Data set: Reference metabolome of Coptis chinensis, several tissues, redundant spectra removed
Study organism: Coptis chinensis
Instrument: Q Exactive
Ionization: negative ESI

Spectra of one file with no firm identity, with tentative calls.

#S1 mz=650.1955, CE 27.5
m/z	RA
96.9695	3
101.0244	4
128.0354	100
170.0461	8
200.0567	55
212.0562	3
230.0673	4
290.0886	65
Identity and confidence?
Low-mass fragments fit 170.0461 C7H8NO4-, 128.0354 C5H6NO3-. Candidate ion formulas, none certain: C37H33NO8P-, score 0.11.

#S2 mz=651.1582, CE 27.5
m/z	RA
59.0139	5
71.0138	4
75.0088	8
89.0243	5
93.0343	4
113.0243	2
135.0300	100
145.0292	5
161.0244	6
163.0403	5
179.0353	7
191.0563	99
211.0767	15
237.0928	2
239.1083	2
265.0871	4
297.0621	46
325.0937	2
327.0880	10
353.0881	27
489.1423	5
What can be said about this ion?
Candidate ion formulas, none certain: C29H31O17-, score 0.65; C26H35O17S-, score 0.09. If right, neutral C29H32O17, [M-H]-. If C29H31O17-: assigned ions: 489.1423 C24H25O11-, 353.0881 C16H17O9-, 327.0880 C18H15O6-, 297.0621 C13H13O8-, 265.0871 C17H13O3-, 211.0767 C14H11O2-, 191.0563 C7H11O6-, 179.0353 C9H7O4-, 163.0403 C9H7O3-, 161.0244 C9H5O3-, 145.0292 C9H5O2-, 135.0300 C4H7O5-, 93.0343 C6H5O-, 89.0243 C3H5O3-, 75.0088 C2H3O3-, 71.0138 C3H3O2-, 59.0139 C2H3O2-.

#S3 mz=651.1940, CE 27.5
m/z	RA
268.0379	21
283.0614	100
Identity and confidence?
Best ion formula, uncertain: C30H35O16-. Estimated probability 0.83.
Peaks: 268.0379 = C15H8O5-• | 283.0614 = C16H11O5-

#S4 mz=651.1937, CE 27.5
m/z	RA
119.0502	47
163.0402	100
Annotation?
C30H35O16-; most likely C30H36O16 as [M-H]-. No structure assigned. Estimated probability 0.71.
Peaks: 119.0502 = C8H7O- | 163.0402 = C9H7O3-

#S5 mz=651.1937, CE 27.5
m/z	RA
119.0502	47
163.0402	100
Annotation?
C30H35O16-; most likely C30H36O16 as [M-H]-. No structure assigned. Estimated probability 0.71.
Peaks: 119.0502 = C8H7O- | 163.0402 = C9H7O3-

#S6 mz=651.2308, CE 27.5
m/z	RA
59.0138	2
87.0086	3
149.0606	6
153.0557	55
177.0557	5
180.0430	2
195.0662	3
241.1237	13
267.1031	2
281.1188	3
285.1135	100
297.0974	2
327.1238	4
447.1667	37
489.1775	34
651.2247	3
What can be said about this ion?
Best ion formula, uncertain: C31H39O15-. Estimated probability 0.87.
Peaks: 149.0606 = C9H9O2- | 153.0557 = C8H9O3- | 177.0557 = C10H9O3- | 241.1237 = C16H17O2- | 285.1135 = C17H17O4- | 327.1238 = C19H19O5- | 447.1667 = C23H27O9- | 489.1775 = C25H29O10- | 651.2247 = C31H39O15- precursor

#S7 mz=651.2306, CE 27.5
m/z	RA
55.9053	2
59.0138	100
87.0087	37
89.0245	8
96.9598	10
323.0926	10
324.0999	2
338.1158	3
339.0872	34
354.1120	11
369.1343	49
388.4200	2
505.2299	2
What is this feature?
Best ion formula, uncertain: C31H39O15-. Estimated probability 0.81.
Peaks: 59.0138 = C2H3O2- | 87.0087 = C3H3O3- | 89.0245 = C3H5O3- | 323.0926 = C19H15O5- | 339.0872 = C19H15O6- | 354.1120 = C20H18O6-• | 369.1343 = C21H21O6-

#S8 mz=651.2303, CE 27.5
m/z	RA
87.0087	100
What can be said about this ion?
Best ion formula, uncertain: C31H39O15-. Estimated probability 0.52.
Peaks: 87.0087 = C3H3O3-
